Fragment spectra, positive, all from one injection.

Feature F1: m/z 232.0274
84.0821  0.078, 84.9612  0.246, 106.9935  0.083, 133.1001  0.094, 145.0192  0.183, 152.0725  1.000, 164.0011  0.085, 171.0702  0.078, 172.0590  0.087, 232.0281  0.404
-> [M+H]+ of C8H9NO5S; a weak lead is Paracetamol sulfate, CC(=O)Nc1ccc(OS(=O)(=O)O)cc1 or something close to it. It comes off at 1.1 min.
Assigned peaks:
  m/z 84.0821 C5H10N+
  m/z 152.0725 C8H10NO2+ (SO3 lost)
  m/z 164.0011 C4H6NO4S+ (C4H4O lost)
  m/z 232.0281 C8H10NO5S+ precursor
Candidates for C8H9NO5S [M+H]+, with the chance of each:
  Paracetamol sulfate, CC(=O)Nc1ccc(OS(=O)(=O)O)cc1 0.39
  something else 0.61

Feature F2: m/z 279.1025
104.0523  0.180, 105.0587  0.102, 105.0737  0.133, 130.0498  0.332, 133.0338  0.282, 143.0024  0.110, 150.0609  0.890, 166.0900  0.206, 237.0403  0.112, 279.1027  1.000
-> Ion formula probably C10H19N2O5S+. It comes off at 1.2 min.

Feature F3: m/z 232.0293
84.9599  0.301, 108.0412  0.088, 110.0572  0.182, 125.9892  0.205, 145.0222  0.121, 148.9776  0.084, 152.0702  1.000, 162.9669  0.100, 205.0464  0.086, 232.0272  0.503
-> [M+H]+ of C8H9NO5S; a weak lead is Paracetamol sulfate, CC(=O)Nc1ccc(OS(=O)(=O)O)cc1 or something close to it. It comes off at 1.2 min.
Assigned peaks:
  m/z 152.0702 C8H10NO2+ (SO3 lost)
  m/z 232.0272 C8H10NO5S+ precursor
Candidates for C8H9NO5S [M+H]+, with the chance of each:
  Paracetamol sulfate, CC(=O)Nc1ccc(OS(=O)(=O)O)cc1 0.39
  something else 0.61

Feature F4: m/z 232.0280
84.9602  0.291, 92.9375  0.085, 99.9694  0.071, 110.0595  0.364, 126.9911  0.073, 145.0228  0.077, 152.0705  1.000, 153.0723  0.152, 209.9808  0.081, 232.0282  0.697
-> Tentatively Paracetamol sulfate, CC(=O)Nc1ccc(OS(=O)(=O)O)cc1 (C8H9NO5S, [M+H]+). Class: Organic sulfuric acids and derivatives. It comes off at 1.2 min.
Assigned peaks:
  m/z 110.0595 C6H8NO+
  m/z 152.0705 C8H10NO2+ (SO3 lost)
  m/z 232.0282 C8H10NO5S+ precursor
Candidates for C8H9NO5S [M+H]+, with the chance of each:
  Paracetamol sulfate, CC(=O)Nc1ccc(OS(=O)(=O)O)cc1 0.58
  (3-methoxycarbonylphenyl)sulfamic acid, COC(=O)c1cccc(NS(=O)(=O)O)c1 0.04
  something else 0.38

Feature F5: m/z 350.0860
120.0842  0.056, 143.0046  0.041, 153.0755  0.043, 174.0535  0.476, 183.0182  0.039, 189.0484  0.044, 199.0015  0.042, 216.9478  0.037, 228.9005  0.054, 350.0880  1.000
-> [M+Na]+ of C14H17NO8; a weak lead is Acetaminophen glucuronide, CC(=O)Nc1ccc(OC2OC(C(=O)O)C(O)C(O)C2O)cc1 or something close to it. Class: Organooxygen compounds. A better scan would help confirm this. It comes off at 1.2 min.
Assigned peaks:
  m/z 153.0755 C5H13O5+
  m/z 174.0535 C8H9NNaO2+
  m/z 350.0880 C14H17NNaO8+ precursor
Candidates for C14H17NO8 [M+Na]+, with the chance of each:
  Acetaminophen glucuronide, CC(=O)Nc1ccc(OC2OC(C(=O)O)C(O)C(O)C2O)cc1 0.68
  CC(=O)Nc1ccccc1OC1OC(C(=O)O)C(O)C(O)C1O 0.03
  CC(=O)Nc1cccc(OC2OC(C(=O)O)C(O)C(O)C2O)c1 (in silico) 0.03
  something else 0.26

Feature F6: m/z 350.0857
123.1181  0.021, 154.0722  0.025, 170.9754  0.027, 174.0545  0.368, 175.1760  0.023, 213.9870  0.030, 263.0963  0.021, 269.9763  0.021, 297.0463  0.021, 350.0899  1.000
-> Losses from the precursor: C6H8O6 to 174.0545. Low-mass fragments fit 123.1181 C9H15+. No formula scored well. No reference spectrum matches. It comes off at 1.2 min.

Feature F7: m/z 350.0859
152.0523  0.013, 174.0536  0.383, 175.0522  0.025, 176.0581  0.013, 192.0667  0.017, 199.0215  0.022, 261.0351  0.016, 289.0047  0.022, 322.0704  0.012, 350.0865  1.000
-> [M+Na]+ of C14H17NO8; a weak lead is Acetaminophen glucuronide, CC(=O)Nc1ccc(OC2OC(C(=O)O)C(O)C(O)C2O)cc1 or something close to it. Class: Organooxygen compounds. A better scan would help confirm this. It comes off at 1.2 min.
Assigned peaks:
  m/z 174.0536 C8H9NNaO2+
  m/z 192.0667 C10H10NO3+
  m/z 199.0215 C6H8NaO6+
  m/z 350.0865 C14H17NNaO8+ precursor
Candidates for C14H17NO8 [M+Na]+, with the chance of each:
  Acetaminophen glucuronide, CC(=O)Nc1ccc(OC2OC(C(=O)O)C(O)C(O)C2O)cc1 0.69
  CC(=O)Nc1ccccc1OC1OC(C(=O)O)C(O)C(O)C1O 0.03
  CC(=O)Nc1cccc(OC2OC(C(=O)O)C(O)C(O)C2O)c1 (in silico) 0.03
  something else 0.25

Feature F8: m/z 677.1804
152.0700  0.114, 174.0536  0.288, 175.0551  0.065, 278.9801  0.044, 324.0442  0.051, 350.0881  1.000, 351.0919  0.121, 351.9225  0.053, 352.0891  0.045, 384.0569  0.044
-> Ion formula probably C28H34N2NaO16+. A better scan would help confirm this. It comes off at 1.3 min.
Assigned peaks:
  m/z 152.0700 C6H11NNaO2+
  m/z 174.0536 C8H9NNaO2+

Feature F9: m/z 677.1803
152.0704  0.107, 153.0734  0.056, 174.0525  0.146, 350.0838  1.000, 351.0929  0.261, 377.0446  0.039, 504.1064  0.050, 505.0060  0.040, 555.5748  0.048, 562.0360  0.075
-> [2M+Na]+ of C14H17NO8; a weak lead is Acetaminophen glucuronide, CC(=O)Nc1ccc(OC2OC(C(=O)O)C(O)C(O)C2O)cc1 or something close to it. Class: Organooxygen compounds. Another ion of the same compound would help confirm this. It comes off at 1.3 min.
Assigned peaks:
  m/z 152.0704 C8H10NO2+
  m/z 174.0525 C8H9NNaO2+
  m/z 350.0838 C23H12NO3+

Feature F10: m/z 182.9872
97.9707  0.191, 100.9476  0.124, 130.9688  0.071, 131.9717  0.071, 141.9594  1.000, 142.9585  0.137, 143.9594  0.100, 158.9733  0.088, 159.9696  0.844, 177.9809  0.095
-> Likely inorganic or metal-containing ion. It comes off at 1.3 min.

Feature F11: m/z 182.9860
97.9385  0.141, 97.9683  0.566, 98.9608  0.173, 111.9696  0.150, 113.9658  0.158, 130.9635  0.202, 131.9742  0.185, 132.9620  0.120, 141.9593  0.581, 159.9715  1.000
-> Likely inorganic or metal-containing ion. A better scan would help confirm this. It comes off at 1.3 min.

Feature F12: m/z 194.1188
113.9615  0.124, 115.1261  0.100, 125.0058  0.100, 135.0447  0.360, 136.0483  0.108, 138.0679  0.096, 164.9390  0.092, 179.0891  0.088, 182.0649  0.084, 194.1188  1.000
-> Ion formula probably C11H16NO2+. It comes off at 1.4 min.

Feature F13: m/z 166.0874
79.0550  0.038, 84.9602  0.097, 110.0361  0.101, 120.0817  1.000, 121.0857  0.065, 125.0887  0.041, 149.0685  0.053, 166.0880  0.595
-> Ion C9H12NO2+, likely [M+H]+ of C9H11NO2; structure open. A better scan would help confirm this. It comes off at 1.4 min.
Assigned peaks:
  m/z 110.0361 C6H6O2+•
  m/z 120.0817 C8H10N+ (CH2O2 lost)
  m/z 166.0880 C9H12NO2+ precursor
Candidates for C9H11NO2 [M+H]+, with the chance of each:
  Atrolactamide, CC(O)(C(N)=O)c1ccccc1 0.11
  Phenylalanine, NC(Cc1ccccc1)C(=O)O 0.03
  something else 0.86

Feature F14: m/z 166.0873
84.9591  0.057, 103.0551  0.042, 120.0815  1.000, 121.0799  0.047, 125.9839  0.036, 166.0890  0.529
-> Losses from the precursor: CH2O2 to 120.0815. Ranked ion formulas (unconfirmed): C9H12NO2+ 0.60. The first would be C9H11NO2 as [M+H]+. Under C9H12NO2+: peaks explained: 120.0815 C8H10N+, 103.0551 C8H7+. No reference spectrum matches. It comes off at 1.4 min.

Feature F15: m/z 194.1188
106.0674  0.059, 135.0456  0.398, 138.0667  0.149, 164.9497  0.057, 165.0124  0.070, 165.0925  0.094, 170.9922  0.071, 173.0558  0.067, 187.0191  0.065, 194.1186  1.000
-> Ion formula probably C11H16NO2+. It comes off at 1.4 min.

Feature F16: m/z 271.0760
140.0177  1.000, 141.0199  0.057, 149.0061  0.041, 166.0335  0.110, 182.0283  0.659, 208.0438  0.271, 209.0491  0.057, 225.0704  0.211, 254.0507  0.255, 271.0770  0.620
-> Likely 3-(Cystein-S-yl)paracetamol, CC(=O)Nc1ccc(O)c(SCC(N)C(=O)O)c1 (C11H14N2O4S, [M+H]+). Class: Carboxylic acids and derivatives. It comes off at 1.4 min.
Assigned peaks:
  m/z 140.0177 C6H6NOS+
  m/z 149.0061 C8H5OS+
  m/z 166.0335 C8H8NOS+
  m/z 182.0283 C8H8NO2S+ (piece *Sc1cc(NC(C)=O)ccc1O)
  m/z 208.0438 C10H10NO2S+ (CH5NO2 lost)
  m/z 225.0704 C10H13N2O2S+ (CH2O2 lost)
  m/z 254.0507 C11H12NO4S+ (NH3 lost)
  m/z 271.0770 C11H15N2O4S+ precursor
Candidates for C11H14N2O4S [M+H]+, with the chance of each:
  3-(Cystein-S-yl)paracetamol, CC(=O)Nc1ccc(O)c(SCC(N)C(=O)O)c1 0.76
  something else 0.24

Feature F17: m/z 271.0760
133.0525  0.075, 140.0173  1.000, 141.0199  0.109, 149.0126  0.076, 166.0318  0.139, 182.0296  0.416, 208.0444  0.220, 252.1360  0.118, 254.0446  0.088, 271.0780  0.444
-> Likely 3-(Cystein-S-yl)paracetamol, CC(=O)Nc1ccc(O)c(SCC(N)C(=O)O)c1 (C11H14N2O4S, [M+H]+). Class: Carboxylic acids and derivatives. It comes off at 1.5 min.
Assigned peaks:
  m/z 140.0173 C6H6NOS+
  m/z 166.0318 C8H8NOS+
  m/z 208.0444 C10H10NO2S+ (CH5NO2 lost)
  m/z 271.0780 C11H15N2O4S+ precursor
Candidates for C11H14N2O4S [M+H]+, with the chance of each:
  3-(Cystein-S-yl)paracetamol, CC(=O)Nc1ccc(O)c(SCC(N)C(=O)O)c1 0.72
  something else 0.28

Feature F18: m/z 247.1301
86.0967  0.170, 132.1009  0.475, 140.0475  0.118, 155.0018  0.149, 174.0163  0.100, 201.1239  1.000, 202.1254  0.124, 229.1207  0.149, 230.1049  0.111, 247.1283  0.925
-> Ion formula probably C10H19N2O5+. Class: Carboxylic acids and derivatives. It comes off at 1.5 min.
Assigned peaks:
  m/z 86.0967 C5H12N+
  m/z 140.0475 C7H8O3+•
  m/z 201.1239 C9H17N2O3+ (CH2O2 lost)
  m/z 229.1207 C10H17N2O4+ (H2O lost)
  m/z 230.1049 C10H16NO5+ (NH3 lost)
  m/z 247.1283 C10H19N2O5+ precursor
Candidates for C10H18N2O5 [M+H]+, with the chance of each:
  aspartylleucine, CC(C)CC(NC(=O)C(N)CC(=O)O)C(=O)O 0.06
  Asp-Ile, CCC(C)C(NC(=O)C(N)CC(=O)O)C(=O)O 0.04
  something else 0.90

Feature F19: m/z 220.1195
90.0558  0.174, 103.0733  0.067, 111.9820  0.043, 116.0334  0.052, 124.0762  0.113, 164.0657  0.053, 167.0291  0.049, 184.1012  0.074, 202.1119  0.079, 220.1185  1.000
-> Tentatively pantothenic acid, CC(C)(CO)C(O)C(=O)NCCC(=O)O (C9H17NO5, [M+H]+). It comes off at 1.5 min.

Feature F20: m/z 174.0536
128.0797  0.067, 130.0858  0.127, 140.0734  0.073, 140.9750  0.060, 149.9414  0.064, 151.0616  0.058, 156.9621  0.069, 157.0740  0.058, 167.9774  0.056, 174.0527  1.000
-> Ion formula probably C8H9NNaO2+. Another ion of the same compound would help confirm this. It comes off at 1.5 min.

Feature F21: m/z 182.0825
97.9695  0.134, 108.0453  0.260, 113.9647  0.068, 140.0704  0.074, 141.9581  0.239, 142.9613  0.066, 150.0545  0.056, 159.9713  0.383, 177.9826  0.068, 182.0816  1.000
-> Ion formula probably C9H12NO3+. It comes off at 1.5 min.

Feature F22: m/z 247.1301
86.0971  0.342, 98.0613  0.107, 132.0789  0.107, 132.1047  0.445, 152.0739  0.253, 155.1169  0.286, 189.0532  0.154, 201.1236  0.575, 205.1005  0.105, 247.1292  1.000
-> Ion C10H19N2O5+, likely [M+H]+ of C10H18N2O5; structure open. It comes off at 1.5 min.

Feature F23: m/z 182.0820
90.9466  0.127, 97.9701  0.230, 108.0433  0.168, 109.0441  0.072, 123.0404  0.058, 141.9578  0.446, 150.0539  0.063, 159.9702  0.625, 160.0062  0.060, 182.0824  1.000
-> Ion formula probably C9H12NO3+. It comes off at 1.5 min.

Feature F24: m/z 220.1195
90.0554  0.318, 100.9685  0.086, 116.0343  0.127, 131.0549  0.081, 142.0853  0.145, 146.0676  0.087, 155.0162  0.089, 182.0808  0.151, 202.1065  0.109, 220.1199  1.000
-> Tentatively pantothenic acid, CC(C)(CO)C(O)C(=O)NCCC(=O)O (C9H17NO5, [M+H]+). It comes off at 1.5 min.

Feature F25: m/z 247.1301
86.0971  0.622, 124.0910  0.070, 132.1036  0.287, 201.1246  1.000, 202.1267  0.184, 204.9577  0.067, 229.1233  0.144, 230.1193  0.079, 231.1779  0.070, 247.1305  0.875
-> Ion C10H19N2O5+, likely [M+H]+ of C10H18N2O5; structure open. A better scan would help confirm this. It comes off at 1.5 min.
Assigned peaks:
  m/z 86.0971 C5H12N+
  m/z 132.1036 C6H14NO2+
  m/z 201.1246 C9H17N2O3+ (CH2O2 lost)
  m/z 247.1305 C10H19N2O5+ precursor

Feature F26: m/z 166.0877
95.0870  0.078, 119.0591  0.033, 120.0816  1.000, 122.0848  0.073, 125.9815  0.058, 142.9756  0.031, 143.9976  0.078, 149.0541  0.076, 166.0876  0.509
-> Ion C9H12NO2+, likely [M+H]+ of C9H11NO2; structure open. It comes off at 1.5 min.
Assigned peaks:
  m/z 95.0870 C7H11+ (C2HNO2 lost)
  m/z 120.0816 C8H10N+ (CH2O2 lost)
  m/z 166.0876 C9H12NO2+ precursor
Candidates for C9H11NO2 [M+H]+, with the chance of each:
  Phenylalanine, NC(Cc1ccccc1)C(=O)O 0.20
  something else 0.80

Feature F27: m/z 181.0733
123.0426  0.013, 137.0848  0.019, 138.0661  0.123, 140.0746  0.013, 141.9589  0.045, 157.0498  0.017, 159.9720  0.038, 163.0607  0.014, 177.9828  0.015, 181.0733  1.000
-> Tentatively Theobromine, Cn1cnc2c1c(=O)[nH]c(=O)n2C (C7H8N4O2, [M+H]+). It comes off at 1.6 min.

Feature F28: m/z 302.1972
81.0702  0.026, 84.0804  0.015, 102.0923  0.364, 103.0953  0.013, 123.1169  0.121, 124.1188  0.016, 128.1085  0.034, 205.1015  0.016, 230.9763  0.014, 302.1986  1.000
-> [M+H]+ of C15H27NO5; a weak lead is CC1(C)CC(OC(=O)CCC(=O)O)CC(C)(C)N1CCO or something close to it. It comes off at 1.6 min.
Assigned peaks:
  m/z 81.0702 C6H9+
  m/z 102.0923 C5H12NO+
  m/z 123.1169 C9H15+
  m/z 128.1085 C7H14NO+
Candidates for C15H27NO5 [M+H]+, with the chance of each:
  CC1(C)CC(OC(=O)CCC(=O)O)CC(C)(C)N1CCO 0.43
  CC1(C)CC(O)CC(C)(C)N1CCOC(=O)CCC(=O)O 0.05
  CCON1C(C)(C)CC(OC(=O)CCC(=O)O)CC1(C)C 0.04
  CC(O)N1C(C)(C)CC(OC(=O)CCC(=O)O)CC1(C)C 0.03
  something else 0.45

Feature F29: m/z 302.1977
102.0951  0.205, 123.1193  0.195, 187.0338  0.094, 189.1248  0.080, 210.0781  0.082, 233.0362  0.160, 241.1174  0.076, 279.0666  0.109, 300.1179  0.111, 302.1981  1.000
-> The ion is C15H28NO5+. A better scan would help confirm this. It comes off at 1.6 min.

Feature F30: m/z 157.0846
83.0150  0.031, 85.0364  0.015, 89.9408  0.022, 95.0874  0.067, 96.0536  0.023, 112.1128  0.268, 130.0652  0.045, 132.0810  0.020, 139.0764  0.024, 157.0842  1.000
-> No formula scored well. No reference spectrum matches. It comes off at 1.6 min.

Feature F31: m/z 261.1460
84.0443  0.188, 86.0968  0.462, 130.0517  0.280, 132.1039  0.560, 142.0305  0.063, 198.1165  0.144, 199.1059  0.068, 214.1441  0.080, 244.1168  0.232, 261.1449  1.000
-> The ion is C11H21N2O5+. It comes off at 1.6 min.

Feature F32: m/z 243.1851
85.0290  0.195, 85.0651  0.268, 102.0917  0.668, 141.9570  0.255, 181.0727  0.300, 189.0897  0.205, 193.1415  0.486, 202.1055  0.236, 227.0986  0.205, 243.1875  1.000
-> No formula scored well. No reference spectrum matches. It comes off at 1.7 min.

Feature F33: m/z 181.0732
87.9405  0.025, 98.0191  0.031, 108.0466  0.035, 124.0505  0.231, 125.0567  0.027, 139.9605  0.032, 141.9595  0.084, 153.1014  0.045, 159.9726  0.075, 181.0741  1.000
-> Tentatively Theophylline, Cn1c(=O)c2[nH]cnc2n(C)c1=O (C7H8N4O2, [M+H]+). It comes off at 1.7 min.

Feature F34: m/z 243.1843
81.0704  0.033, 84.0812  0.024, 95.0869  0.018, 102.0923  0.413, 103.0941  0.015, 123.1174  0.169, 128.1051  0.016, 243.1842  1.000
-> Low-mass fragments fit 123.1174 C9H15+, 84.0812 C5H10N+, 81.0704 C6H9+. No formula scored well. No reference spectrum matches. It comes off at 1.7 min.

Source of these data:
Organism: Homo sapiens
Acquired on: maXis 4G
Study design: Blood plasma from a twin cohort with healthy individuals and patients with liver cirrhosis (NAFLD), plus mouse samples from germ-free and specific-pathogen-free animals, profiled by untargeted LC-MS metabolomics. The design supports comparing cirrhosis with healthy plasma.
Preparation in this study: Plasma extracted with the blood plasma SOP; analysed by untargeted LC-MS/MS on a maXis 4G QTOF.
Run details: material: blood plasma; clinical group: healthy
Data set: Nobel twin study blood plasma
